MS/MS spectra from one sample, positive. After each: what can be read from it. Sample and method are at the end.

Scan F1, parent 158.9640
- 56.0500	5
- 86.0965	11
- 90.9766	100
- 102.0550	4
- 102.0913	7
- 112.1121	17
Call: Unknown. Retention time: 396 s.

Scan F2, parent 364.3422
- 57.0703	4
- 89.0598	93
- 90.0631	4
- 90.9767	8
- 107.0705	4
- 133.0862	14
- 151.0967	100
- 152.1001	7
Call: [M+NH4]+ of C20H42O4; a weak lead is 2-[2-(2-tetradecoxyethoxy)ethoxy]ethanol, CCCCCCCCCCCCCCOCCOCCOCCO or something close to it. Class: Organooxygen compounds. Retention time: 400 s.
Structure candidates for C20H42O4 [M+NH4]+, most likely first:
  2-[2-(2-tetradecoxyethoxy)ethoxy]ethanol, CCCCCCCCCCCCCCOCCOCCOCCO, p=52%
  2-[2-(2-tetradecan-2-yloxyethoxy)ethoxy]ethanol, CCCCCCCCCCCCC(C)OCCOCCOCCO, p=5%
  not listed, p=43%
Peaks:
  107.0705 C4H11O3+
  151.0967 C6H15O4+

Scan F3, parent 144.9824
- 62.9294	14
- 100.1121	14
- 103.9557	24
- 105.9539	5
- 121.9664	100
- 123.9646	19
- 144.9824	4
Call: Reads as inorganic or metal-containing ion. Retention time: 398 s.

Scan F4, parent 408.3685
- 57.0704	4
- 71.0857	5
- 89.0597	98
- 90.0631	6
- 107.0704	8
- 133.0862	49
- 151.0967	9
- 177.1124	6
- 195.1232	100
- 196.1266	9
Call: [M+NH4]+ of C22H46O5; a weak lead is 2-[2-[2-(2-tetradecoxyethoxy)ethoxy]ethoxy]ethanol, CCCCCCCCCCCCCCOCCOCCOCCOCCO or something close to it. Retention time: 399 s.
Structure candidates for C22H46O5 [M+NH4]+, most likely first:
  2-[2-[2-(2-tetradecoxyethoxy)ethoxy]ethoxy]ethanol, CCCCCCCCCCCCCCOCCOCCOCCOCCO, p=63%
  not listed, p=37%
Peaks:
  57.0704 C4H9+
  71.0857 C5H11+
  107.0704 C4H11O3+
  151.0967 C6H15O4+
  195.1232 C8H19O5+

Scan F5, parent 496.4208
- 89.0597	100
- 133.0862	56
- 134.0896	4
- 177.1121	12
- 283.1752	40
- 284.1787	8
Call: Likely formula C26H54O7 ([M+NH4]+, ion C26H58NO7+). Class: Organooxygen compounds. Retention time: 400 s.
Structure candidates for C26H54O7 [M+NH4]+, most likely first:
  3,6,9,12,15,18-Hexaoxadotriacontan-1-ol, CCCCCCCCCCCCCCOCCOCCOCCOCCOCCOCCO, p=30%
  CCCCCCCCCCCCC(C)OCCOCCOCCOCCOCCOCCO (in silico), p=7%
  not listed, p=63%
Peaks:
  283.1752 C12H27O7+

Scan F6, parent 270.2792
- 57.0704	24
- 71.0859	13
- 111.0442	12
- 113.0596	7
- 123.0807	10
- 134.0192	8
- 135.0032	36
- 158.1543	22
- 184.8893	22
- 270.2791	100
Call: Likely formula C17H35NO ([M+H]+, ion C17H36NO+). Retention time: 402 s.

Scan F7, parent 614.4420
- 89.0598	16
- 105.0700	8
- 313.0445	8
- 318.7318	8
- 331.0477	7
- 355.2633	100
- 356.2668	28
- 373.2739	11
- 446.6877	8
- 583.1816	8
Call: Tentative composition C37H60NO6+. Retention time: 401 s.
Peaks:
  105.0700 C8H9+
  355.2633 C24H35O2+
  373.2739 C24H37O3+

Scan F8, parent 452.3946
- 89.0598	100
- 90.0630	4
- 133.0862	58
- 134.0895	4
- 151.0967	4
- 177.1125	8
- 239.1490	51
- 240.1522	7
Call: Likely CCCCCCCCCCCCCCOCCOCCOCCOCCOCCO or a close isomer (C24H50O6, [M+NH4]+). Class: Organooxygen compounds. Retention time: 398 s.
Structure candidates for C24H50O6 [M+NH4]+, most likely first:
  CCCCCCCCCCCCCCOCCOCCOCCOCCOCCO, p=74%
  not listed, p=26%
Peaks:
  239.1490 C10H23O6+
